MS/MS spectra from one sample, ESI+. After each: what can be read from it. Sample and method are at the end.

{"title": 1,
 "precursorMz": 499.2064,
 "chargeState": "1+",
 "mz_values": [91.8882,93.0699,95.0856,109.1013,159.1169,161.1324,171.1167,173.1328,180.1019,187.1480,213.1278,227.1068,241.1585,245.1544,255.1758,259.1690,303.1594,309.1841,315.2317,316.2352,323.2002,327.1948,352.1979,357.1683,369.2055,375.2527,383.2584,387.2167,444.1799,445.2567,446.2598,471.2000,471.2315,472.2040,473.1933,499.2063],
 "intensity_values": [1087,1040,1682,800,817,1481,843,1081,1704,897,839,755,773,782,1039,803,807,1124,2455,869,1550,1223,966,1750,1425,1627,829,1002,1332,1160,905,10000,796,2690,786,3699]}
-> Tentative composition C25H28N6NaO4+. This ion alone may not settle the call. Observed at 207 s.

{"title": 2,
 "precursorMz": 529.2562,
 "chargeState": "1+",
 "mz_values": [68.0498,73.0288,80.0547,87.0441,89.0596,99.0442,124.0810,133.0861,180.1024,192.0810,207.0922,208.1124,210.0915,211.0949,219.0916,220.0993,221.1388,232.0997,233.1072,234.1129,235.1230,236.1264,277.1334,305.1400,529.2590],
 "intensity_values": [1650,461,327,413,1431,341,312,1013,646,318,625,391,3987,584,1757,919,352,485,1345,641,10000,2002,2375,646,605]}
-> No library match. No formula scored well. Small ions: 133.0861 C6H13O3+, 89.0596 C4H9O2+, 68.0498 C4H6N+. Observed at 220 s.

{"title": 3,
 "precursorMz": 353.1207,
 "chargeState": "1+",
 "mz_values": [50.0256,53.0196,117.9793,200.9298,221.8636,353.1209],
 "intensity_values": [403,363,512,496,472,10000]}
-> Composition C15H22NaO8+; not identified further. This ion alone may not settle the call. Observed at 61 s.

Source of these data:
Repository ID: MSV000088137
